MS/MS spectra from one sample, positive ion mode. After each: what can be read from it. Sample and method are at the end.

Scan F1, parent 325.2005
strong (>30%): 237.112 [C13H17O4+ (loss of C5H12O)] 209.116 [C12H17O3+]
medium (5-30%): 269.137 [C14H21O5+ (loss of C4H8)] 307.116 251.126 [C14H19O4+ (loss of C4H10O)] 293.174 [C17H25O4+ (loss of CH4O)] 275.093
weak (<5%): 68.915 251.089 265.104 151.138 219.947 55.982 142.177 149.096 93.955 69.922 68.068 87.010
Annotation: Ion C18H29O5+, likely [M+H]+ of C18H28O5; structure open. This scan alone may not settle the call. Eluted at 0.2 min.

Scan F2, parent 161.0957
strong (>30%): 161.095 [C11H13O+ (precursor)]
weak (<5%): 133.101 [C10H13+ (loss of CO)] 133.065 [C9H9O+ (loss of C2H4)] 105.069 [C8H9+ (loss of C3H4O)] 119.085 [C9H11+ (loss of C2H2O)] 125.878 146.071 [C10H10O+•] 143.084 [C11H11+ (loss of H2O)] 130.028 55.974 70.895 95.858 79.046 94.864 62.990 69.019
Annotation: Composition C11H13O+; not identified further. This scan alone may not settle the call. Eluted at 0.3 min.

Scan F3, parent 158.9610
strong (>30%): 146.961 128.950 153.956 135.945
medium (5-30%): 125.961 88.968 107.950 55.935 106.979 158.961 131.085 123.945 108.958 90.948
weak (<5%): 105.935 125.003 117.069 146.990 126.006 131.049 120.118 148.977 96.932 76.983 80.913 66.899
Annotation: Reads as inorganic or metal-containing ion. Eluted at 0.6 min.

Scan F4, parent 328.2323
strong (>30%): 133.085 [C6H13O3+] 89.059 [C4H9O2+] 283.175 177.110
medium (5-30%): 124.955 321.993 79.912
Annotation: Ion C14H34NO7+, likely [M+NH4]+ of C14H30O7; structure open. Eluted at 0.7 min.
Structure candidates for C14H30O7 [M+NH4]+, most likely first: CCOCCOCCOCCOCCOCCOCCO: 0.37; something else: 0.63

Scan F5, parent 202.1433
strong (>30%): 114.091 [C6H12NO+ (loss of C4H8O2)]
medium (5-30%): 146.117 [C7H16NO2+ (loss of C3H4O)] 170.116 [C9H16NO2+ (loss of CH4O)]
weak (<5%): 114.054 124.980 142.122 151.117 75.931 104.874 112.893 56.993 156.100
Annotation: Ion C10H20NO3+, likely [M+H]+ of C10H19NO3; structure open. Eluted at 0.9 min.
Structure candidates for C10H19NO3 [M+H]+, most likely first: methyl 6-(propanoylamino)hexanoate, CCC(=O)NCCCCCC(=O)OC: 0.12; something else: 0.88

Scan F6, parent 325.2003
strong (>30%): 237.111 [C13H17O4+ (loss of C5H12O)] 209.117 [C12H17O3+]
medium (5-30%): 269.138 [C14H21O5+ (loss of C4H8)] 293.173 [C17H25O4+ (loss of CH4O)]
weak (<5%): 251.127 181.049 219.101 265.179 115.039 257.302 85.923 83.990 180.101 141.814 191.109 124.915 102.041 114.857 94.990 221.938 321.674 95.953 133.934 93.037 60.960
Annotation: Ion C18H29O5+, likely [M+H]+ of C18H28O5; structure open. Eluted at 1.0 min.

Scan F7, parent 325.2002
strong (>30%): 237.111 [C13H17O4+ (loss of C5H12O)] 209.116 [C12H17O3+]
medium (5-30%): 269.137 [C14H21O5+ (loss of C4H8)]
weak (<5%): 251.127 [C14H19O4+ (loss of C4H10O)] 293.173 [C17H25O4+ (loss of CH4O)] 265.180 223.206 112.132 140.158 177.087 115.037 274.914 87.911 172.890 111.962 124.122 152.848 204.079 76.949 121.073 63.945
Annotation: Ion C18H29O5+, likely [M+H]+ of C18H28O5; structure open. Eluted at 2.1 min.

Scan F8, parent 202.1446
strong (>30%): 114.091 [C6H12NO+ (loss of C4H8O2)]
medium (5-30%): 146.117 [C7H16NO2+ (loss of C3H4O)] 202.143 [C10H20NO3+ (precursor)]
weak (<5%): 170.117 [C9H16NO2+ (loss of CH4O)] 73.970 139.848 62.965 142.122 124.139 128.953 107.957 53.070 136.983 119.931
Annotation: Ion C10H20NO3+, likely [M+H]+ of C10H19NO3; structure open. Eluted at 2.1 min.
Structure candidates for C10H19NO3 [M+H]+, most likely first: methyl 6-(propanoylamino)hexanoate, CCC(=O)NCCCCCC(=O)OC: 0.12; something else: 0.88

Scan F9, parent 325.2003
strong (>30%): 237.111 [C13H17O4+ (loss of C5H12O)] 209.116 [C12H17O3+]
medium (5-30%): 269.137 [C14H21O5+ (loss of C4H8)]
weak (<5%): 293.174 [C17H25O4+ (loss of CH4O)] 251.129 322.276 239.067 279.197 181.048 170.016 110.080 168.047 110.073 231.913 184.094 58.943 120.026 208.196 200.050 68.055 74.104 69.901
Annotation: Ion C18H29O5+, likely [M+H]+ of C18H28O5; structure open. Eluted at 2.6 min.

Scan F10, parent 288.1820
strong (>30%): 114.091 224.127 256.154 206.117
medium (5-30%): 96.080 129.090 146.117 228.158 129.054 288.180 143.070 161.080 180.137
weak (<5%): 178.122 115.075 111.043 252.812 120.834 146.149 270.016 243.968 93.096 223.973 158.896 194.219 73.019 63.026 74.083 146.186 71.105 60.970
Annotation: Low-mass fragments fit 161.080 C7H13O4+, 114.091 C6H12NO+, 96.080 C6H10N+. No confident formula. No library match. Eluted at 2.7 min.

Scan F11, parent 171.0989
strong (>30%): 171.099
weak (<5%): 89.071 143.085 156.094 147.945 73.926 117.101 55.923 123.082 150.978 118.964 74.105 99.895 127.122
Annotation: Low-mass fragments fit 117.101 C5H13N2O+. No confident formula. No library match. Eluted at 2.7 min.

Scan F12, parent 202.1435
strong (>30%): 114.091 [C6H12NO+ (loss of C4H8O2)]
medium (5-30%): 146.117 [C7H16NO2+ (loss of C3H4O)]
weak (<5%): 134.973 170.117 92.998 131.106 104.002 125.935 85.019 179.000 194.241 95.129 122.858
Annotation: Ion C10H20NO3+, likely [M+H]+ of C10H19NO3; structure open. Eluted at 2.8 min.
Structure candidates for C10H19NO3 [M+H]+, most likely first: methyl 6-(propanoylamino)hexanoate, CCC(=O)NCCCCCC(=O)OC: 0.12; something else: 0.88

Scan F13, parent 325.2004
strong (>30%): 237.111 [C13H17O4+ (loss of C5H12O)] 209.116 [C12H17O3+]
medium (5-30%): 269.137 [C14H21O5+ (loss of C4H8)]
weak (<5%): 293.175 [C17H25O4+ (loss of CH4O)] 251.128 181.048 73.980 168.808 219.102 78.896 186.127 258.758 292.904 293.145 59.050 51.902 54.029
Annotation: Ion C18H29O5+, likely [M+H]+ of C18H28O5; structure open. Eluted at 3.0 min.

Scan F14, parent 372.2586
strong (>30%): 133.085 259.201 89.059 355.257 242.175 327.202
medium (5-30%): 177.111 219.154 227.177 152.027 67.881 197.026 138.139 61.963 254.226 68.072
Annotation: Composition C16H38NO8+; not identified further. This scan alone may not settle the call. Eluted at 3.0 min.

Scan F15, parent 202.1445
strong (>30%): 114.091 [C6H12NO+ (loss of C4H8O2)]
medium (5-30%): 146.117 [C7H16NO2+ (loss of C3H4O)] 170.116 [C9H16NO2+ (loss of CH4O)]
weak (<5%): 129.090 [C7H13O2+ (loss of C3H7NO)] 94.123 179.000 177.154 58.909 124.953 100.066 64.064 100.060 55.064
Annotation: Ion C10H20NO3+, likely [M+H]+ of C10H19NO3; structure open. Eluted at 3.1 min.
Structure candidates for C10H19NO3 [M+H]+, most likely first: methyl 6-(propanoylamino)hexanoate, CCC(=O)NCCCCCC(=O)OC: 0.12; something else: 0.88

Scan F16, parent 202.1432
strong (>30%): 114.091 [C6H12NO+ (loss of C4H8O2)]
medium (5-30%): 146.117 [C7H16NO2+ (loss of C3H4O)] 202.142 [C10H20NO3+ (precursor)]
weak (<5%): 141.975 170.116 57.083 112.957 136.151
Annotation: Ion C10H20NO3+, likely [M+H]+ of C10H19NO3; structure open. Eluted at 3.9 min.
Structure candidates for C10H19NO3 [M+H]+, most likely first: methyl 6-(propanoylamino)hexanoate, CCC(=O)NCCCCCC(=O)OC: 0.12; something else: 0.88

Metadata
MS platform: Q Exactive
Run type: blank
Dataset: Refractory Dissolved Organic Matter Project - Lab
Keywords: dissolved organic matter
MassIVE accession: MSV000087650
